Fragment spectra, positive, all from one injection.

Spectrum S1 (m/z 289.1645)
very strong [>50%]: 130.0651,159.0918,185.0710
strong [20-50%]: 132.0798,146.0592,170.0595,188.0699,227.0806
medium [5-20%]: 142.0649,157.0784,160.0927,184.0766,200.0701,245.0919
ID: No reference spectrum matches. Formula: undetermined. Low-mass fragments fit 142.0649 C10H8N+, 132.0798 C9H10N+, 130.0651 C9H8N+. It comes off at 185 s.

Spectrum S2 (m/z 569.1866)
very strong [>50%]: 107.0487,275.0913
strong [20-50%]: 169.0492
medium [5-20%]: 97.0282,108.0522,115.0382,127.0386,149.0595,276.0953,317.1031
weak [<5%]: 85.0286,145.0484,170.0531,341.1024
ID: C26H33O14+; most likely C26H32O14 as [M+H]+. No structure assigned. It comes off at 208 s.
Peaks:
341.1024 C19H17O6+
275.0913 C15H15O5+
169.0492 C8H9O4+
149.0595 C9H9O2+
145.0484 C6H9O4+
127.0386 C6H7O3+
115.0382 C5H7O3+
107.0487 C7H7O+
97.0282 C5H5O2+
85.0286 C4H5O2+
Candidates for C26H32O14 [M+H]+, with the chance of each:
O=C(CCc1ccc(O)cc1)c1c(O)cc(O)cc1OC1OC(COC2OCC(O)C(O)C2O)C(O)C(O)C1O, p=30%
Phloretin xylosyl-galactoside, O=C(CCc1ccc(O)cc1)c1c(O)cc(O)cc1OC1OC(CO)C(O)C(O)C1OC1OC(CO)C(O)C1O, p=4%
none of these, p=66%

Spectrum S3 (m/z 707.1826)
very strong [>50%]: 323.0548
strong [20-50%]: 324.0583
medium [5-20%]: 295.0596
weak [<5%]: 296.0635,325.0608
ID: Best ion formula, uncertain: C32H35O18+. It comes off at 177 s.
Peaks:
323.0548 C18H11O6+
295.0596 C17H11O5+

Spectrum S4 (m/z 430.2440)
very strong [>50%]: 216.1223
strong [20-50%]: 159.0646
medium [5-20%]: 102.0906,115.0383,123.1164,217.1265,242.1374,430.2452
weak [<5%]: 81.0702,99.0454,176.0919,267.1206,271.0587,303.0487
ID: Likely COC(=O)CCC(=O)OCCN1C(C)(C)CC(OC(=O)CCC(=O)OC)CC1(C)C (C21H35NO8, [M+H]+). Class: Carboxylic acids and derivatives. It comes off at 203 s.
Peaks:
430.2452 C21H36NO8+ precursor
242.1374 C12H20NO4+
216.1223 C10H18NO4+
159.0646 C7H11O4+
123.1164 C9H15+
115.0383 C5H7O3+
102.0906 C5H12NO+
Candidates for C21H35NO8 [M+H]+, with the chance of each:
COC(=O)CCC(=O)OCCN1C(C)(C)CC(OC(=O)CCC(=O)OC)CC1(C)C, p=78%
none of these, p=22%

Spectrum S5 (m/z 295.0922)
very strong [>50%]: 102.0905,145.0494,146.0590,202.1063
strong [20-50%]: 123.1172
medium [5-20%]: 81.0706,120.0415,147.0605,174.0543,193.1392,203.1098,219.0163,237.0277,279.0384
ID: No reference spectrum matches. Formula: undetermined. Low-mass fragments fit 81.0706 C6H9+. It comes off at 158 s.

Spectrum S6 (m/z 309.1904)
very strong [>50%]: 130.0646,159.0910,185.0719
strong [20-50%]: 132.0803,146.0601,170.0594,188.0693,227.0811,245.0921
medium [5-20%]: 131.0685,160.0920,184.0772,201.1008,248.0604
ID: Best ion formula, uncertain: C14H29O7+. A better scan would help confirm this. Some main peaks are unassigned, so the spectrum may be mixed. It comes off at 187 s.

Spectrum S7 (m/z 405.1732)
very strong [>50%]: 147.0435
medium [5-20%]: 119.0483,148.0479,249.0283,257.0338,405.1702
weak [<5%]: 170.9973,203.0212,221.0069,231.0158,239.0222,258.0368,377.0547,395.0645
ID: Best ion formula, uncertain: C16H30NaO10+. It comes off at 163 s.
Peaks:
405.1702 C16H30NaO10+ precursor
147.0435 C9H7O2+
119.0483 C8H7O+

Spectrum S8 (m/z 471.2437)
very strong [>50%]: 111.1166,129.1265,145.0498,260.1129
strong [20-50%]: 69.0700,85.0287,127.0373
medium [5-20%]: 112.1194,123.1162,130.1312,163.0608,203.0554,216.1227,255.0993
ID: [M+H]+ of C20H38O12; a weak lead is CC(C)CCC(O)CCOC1OC(CO)C(O)C(O)C1OC1OC(CO)C(O)C(O)C1O or something close to it. It comes off at 187 s.
Peaks:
255.0993 C16H15O3+
203.0554 C8H11O6+
145.0498 C6H9O4+
129.1265 C8H17O+
123.1162 C9H15+
111.1166 C8H15+
85.0287 C4H5O2+
69.0700 C5H9+
Candidates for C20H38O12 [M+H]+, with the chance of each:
CC(C)CCC(O)CCOC1OC(CO)C(O)C(O)C1OC1OC(CO)C(O)C(O)C1O, p=68%
none of these, p=32%

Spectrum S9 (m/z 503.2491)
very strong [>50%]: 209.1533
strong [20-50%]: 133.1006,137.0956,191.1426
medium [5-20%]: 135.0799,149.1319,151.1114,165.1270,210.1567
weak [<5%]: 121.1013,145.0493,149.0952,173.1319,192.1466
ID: [M+H]+ of C24H38O11; a weak lead is CC1=C(C=CC(C)OC2OC(COC3OCC(O)C(O)C3O)C(O)C(O)C2O)C(C)(C)CC(=O)C1 or something close to it. It comes off at 205 s.
Peaks:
209.1533 C13H21O2+
191.1426 C13H19O+
165.1270 C11H17O+
151.1114 C10H15O+
149.1319 C11H17+
137.0956 C9H13O+
135.0799 C9H11O+
133.1006 C10H13+
Candidates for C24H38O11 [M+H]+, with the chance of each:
CC1=C(C=CC(C)OC2OC(COC3OCC(O)C(O)C3O)C(O)C(O)C2O)C(C)(C)CC(=O)C1, p=25%
CC1=CC(=O)CC(C)(C)C1C=CC(C)OC1OC(COC2OC(CO)C(O)C2O)C(O)C(O)C1O, p=7%
CC1=C(C=CC(C)OC2OC(CO)C(O)C(O)C2OC2OCC(O)(CO)C2O)C(C)(C)CC(=O)C1, p=5%
3-Oxo-alpha-ionol 9-[apiosyl-(1->6)-glucoside], CC1=CC(=O)CC(C)(C)C1C=CC(C)OC1OC(COC2OCC(O)(CO)C2O)C(O)C(O)C1O, p=3%
none of these, p=60%

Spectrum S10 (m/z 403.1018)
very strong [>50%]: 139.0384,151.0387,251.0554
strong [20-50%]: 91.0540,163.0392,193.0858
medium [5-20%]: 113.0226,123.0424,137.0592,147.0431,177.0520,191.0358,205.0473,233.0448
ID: C20H19O9+; most likely C20H18O9 as [M+H]+. No structure assigned. It comes off at 175 s.
Peaks:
251.0554 C12H11O6+
233.0448 C12H9O5+
193.0858 C11H13O3+
163.0392 C9H7O3+
151.0387 C8H7O3+
147.0431 C9H7O2+
139.0384 C7H7O3+
137.0592 C8H9O2+
113.0226 C5H5O3+
91.0540 C7H7+
Candidates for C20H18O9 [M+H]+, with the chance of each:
O=C1COC(Cc2c(O)cc(O)c3c2OC(c2ccc(O)c(O)c2)C(O)C3)=C1O, p=43%
O=C1COC(Cc2c(O)cc3c(c2O)CC(O)C(c2ccc(O)c(O)c2)O3)=C1O, p=18%
none of these, p=39%

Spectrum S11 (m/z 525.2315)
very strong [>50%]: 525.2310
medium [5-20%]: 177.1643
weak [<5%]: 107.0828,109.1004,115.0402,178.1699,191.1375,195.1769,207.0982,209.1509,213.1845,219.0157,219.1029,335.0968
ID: Ion formula C24H38NaO11+; adduct and structure open. A better scan would help confirm this. It comes off at 205 s.

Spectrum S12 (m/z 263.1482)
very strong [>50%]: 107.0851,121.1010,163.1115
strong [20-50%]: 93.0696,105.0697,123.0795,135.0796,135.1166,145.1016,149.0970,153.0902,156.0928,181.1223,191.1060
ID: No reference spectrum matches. Tentative formulas, best first: C12H23O6+ (score 0.70, explains 87%). The first would be C12H22O6 as [M+H]+. Under C12H23O6+: main product ions: 191.1060 C12H15O2+, 181.1223 C11H17O2+, 163.1115 C11H15O+, 153.0902 C9H13O2+, 145.1016 C11H13+, 135.1166 C10H15+, 135.0796 C9H11O+, 123.0795 C8H11O+, 121.1010 C9H13+, 107.0851 C8H11+, 105.0697 C8H9+, 93.0696 C7H9+. It comes off at 167 s.

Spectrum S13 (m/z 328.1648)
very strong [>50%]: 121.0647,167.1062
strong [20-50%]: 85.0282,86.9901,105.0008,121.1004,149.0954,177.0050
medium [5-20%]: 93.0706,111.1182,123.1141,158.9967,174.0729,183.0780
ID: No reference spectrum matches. Formula: undetermined. Low-mass fragments fit 121.1004 C9H13+, 121.0647 C8H9O+, 85.0282 C4H5O2+. It comes off at 199 s.

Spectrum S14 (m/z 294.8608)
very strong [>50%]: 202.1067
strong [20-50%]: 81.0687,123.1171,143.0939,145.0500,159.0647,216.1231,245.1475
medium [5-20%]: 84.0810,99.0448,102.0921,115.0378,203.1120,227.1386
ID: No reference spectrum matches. Formula: undetermined. Low-mass fragments fit 84.0810 C5H10N+. It comes off at 182 s.

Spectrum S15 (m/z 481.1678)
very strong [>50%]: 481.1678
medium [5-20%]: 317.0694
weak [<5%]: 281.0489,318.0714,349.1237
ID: Ion formula C21H30NaO11+; adduct and structure open. A better scan would help confirm this. It comes off at 213 s.

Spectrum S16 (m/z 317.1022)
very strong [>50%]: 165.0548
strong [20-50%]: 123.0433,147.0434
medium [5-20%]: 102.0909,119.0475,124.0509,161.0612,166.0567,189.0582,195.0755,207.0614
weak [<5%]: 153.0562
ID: C17H17O6+; most likely C17H16O6 as [M+H]+. No structure assigned. It comes off at 151 s.
Peaks:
165.0548 C9H9O3+
147.0434 C9H7O2+
123.0433 C7H7O2+

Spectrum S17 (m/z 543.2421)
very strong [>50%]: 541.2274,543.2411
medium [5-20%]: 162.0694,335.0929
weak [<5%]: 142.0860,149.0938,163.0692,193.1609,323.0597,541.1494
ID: Best ion formula, uncertain: C24H40NaO12+. This ion alone may not settle the call. It comes off at 176 s.

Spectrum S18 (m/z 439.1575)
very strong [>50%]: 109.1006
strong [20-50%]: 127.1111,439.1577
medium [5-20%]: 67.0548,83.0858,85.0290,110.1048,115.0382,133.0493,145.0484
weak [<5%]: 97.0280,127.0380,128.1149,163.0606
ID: Best ion formula, uncertain: C19H28NaO10+. This ion alone may not settle the call. It comes off at 172 s.
Peaks:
439.1577 C19H28NaO10+ precursor
145.0484 C6H9O4+
133.0493 C5H9O4+
127.1111 C8H15O+
115.0382 C5H7O3+
109.1006 C8H13+
97.0280 C5H5O2+
85.0290 C4H5O2+
83.0858 C6H11+
67.0548 C5H7+

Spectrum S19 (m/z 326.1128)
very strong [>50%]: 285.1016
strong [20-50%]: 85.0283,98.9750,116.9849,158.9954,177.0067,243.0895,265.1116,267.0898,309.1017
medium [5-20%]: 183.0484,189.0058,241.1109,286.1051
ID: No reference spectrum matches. Formula: undetermined. Low-mass fragments fit 85.0283 C4H5O2+. It comes off at 183 s.

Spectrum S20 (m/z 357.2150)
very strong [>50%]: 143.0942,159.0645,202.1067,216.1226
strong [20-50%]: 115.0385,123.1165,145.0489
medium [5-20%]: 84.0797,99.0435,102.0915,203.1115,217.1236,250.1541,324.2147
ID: Probably not a sample metabolite as such: magnesium adduct ion, MgC17H34N2O2Cl+. It comes off at 206 s.

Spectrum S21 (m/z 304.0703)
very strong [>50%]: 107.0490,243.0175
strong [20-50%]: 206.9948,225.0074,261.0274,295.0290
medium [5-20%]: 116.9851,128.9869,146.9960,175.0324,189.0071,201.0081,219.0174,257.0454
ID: Probably not a sample metabolite as such: calcium adduct ion, CaC10H18NO7+. It comes off at 207 s.

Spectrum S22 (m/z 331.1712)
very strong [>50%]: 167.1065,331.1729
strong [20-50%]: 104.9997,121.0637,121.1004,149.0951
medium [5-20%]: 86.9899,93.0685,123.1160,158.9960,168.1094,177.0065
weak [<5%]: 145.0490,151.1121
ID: Best ion formula, uncertain: C14H28NaO7+. This ion alone may not settle the call. It comes off at 198 s.
Peaks:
331.1729 C14H28NaO7+ precursor
167.1065 C10H15O2+
151.1121 C10H15O+
149.0951 C10H13O+
145.0490 C6H9O4+
123.1160 C9H15+
121.1004 C9H13+
121.0637 C8H9O+

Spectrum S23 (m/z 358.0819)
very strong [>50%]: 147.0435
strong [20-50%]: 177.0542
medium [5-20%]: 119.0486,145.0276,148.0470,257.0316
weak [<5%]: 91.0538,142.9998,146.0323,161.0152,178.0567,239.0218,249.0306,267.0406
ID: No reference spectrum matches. Formula: undetermined. It comes off at 163 s.

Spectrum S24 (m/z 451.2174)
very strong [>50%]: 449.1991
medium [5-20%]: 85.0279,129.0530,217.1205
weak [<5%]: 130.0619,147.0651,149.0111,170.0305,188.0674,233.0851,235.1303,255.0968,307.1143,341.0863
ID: Ion formula C20H35O11+; adduct and structure open. A better scan would help confirm this. It comes off at 186 s.

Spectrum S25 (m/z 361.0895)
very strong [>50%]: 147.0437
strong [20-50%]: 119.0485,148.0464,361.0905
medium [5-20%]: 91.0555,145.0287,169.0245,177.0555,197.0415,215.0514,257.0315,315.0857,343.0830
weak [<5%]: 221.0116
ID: [M+Na]+ of C16H18O8; a weak lead is O=C(C=Cc1ccc(O)cc1)OC1CC(O)(C(=O)O)CC(O)C1O or something close to it. A better scan would help confirm this. It comes off at 163 s.
Peaks:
361.0905 C16H18NaO8+ precursor
215.0514 C7H12NaO6+
197.0415 C7H10NaO5+
169.0245 C9H6NaO2+
147.0437 C9H7O2+
145.0287 C9H5O2+
119.0485 C8H7O+
Candidates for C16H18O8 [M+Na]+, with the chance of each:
O=C(C=Cc1ccc(O)cc1)OC1CC(O)(C(=O)O)CC(O)C1O, p=36%
4-P-Coumaroylquinic acid, O=C(C=Cc1ccc(O)cc1)OC1C(O)CC(O)(C(=O)O)CC1O, p=10%
O=C(C=Cc1ccc(O)cc1)OC(=O)C1(O)CC(O)C(O)C(O)C1, p=3%
none of these, p=51%

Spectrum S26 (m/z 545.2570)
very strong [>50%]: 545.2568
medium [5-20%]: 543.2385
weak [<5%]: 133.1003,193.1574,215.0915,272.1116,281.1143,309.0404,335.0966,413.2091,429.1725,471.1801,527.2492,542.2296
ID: Best ion formula, uncertain: C24H42NaO12+. It comes off at 181 s.

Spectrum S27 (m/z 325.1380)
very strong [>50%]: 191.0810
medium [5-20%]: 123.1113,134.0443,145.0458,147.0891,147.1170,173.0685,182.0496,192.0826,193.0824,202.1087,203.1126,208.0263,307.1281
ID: [M+H]+ of C15H20N2O6; best candidate, uncertain: Quinoxalinedione + 2Methyl +, Cc1cc2[nH]c(=O)c(=O)n(CC(O)C(O)C(O)CO)c2cc1C. It comes off at 166 s.
Peaks:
307.1281 C15H19N2O5+ (loss of H2O)
193.0824 C6H13N2O5+
191.0810 C10H11N2O2+
147.1170 C11H15+
134.0443 C4H8NO4+
Candidates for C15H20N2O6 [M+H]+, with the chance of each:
Quinoxalinedione + 2Methyl +, Cc1cc2[nH]c(=O)c(=O)n(CC(O)C(O)C(O)CO)c2cc1C, p=52%
Cc1cc2[nH]c(=O)c(=O)[nH]c2c(CC(O)C(O)C(O)CO)c1C, p=3%
none of these, p=45%

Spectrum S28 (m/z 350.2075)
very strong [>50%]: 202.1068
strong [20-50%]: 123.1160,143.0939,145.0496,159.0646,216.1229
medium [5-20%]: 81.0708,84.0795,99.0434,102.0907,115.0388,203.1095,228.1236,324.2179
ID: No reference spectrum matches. Tentative formulas, best first: C18H28N3O4+ (score 0.47, explains 74%). Low-mass fragments fit 123.1160 C9H15+, 115.0388 C5H7O3+, 84.0795 C5H10N+. It comes off at 189 s.

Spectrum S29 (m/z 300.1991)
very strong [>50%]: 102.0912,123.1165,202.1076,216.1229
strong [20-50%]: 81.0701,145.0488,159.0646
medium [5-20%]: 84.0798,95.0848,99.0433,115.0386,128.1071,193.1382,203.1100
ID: Probably not a sample metabolite as such: magnesium adduct ion, MgC12H31NO4Na+. It comes off at 177 s.

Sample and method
Source given for the study: food metagenome
Mass spectrometer: maXis
Extract: ethanol
Method: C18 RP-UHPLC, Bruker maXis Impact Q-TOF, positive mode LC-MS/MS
Material: food and beverage
Dataset: Global Foodomics dataset 3500
Accession: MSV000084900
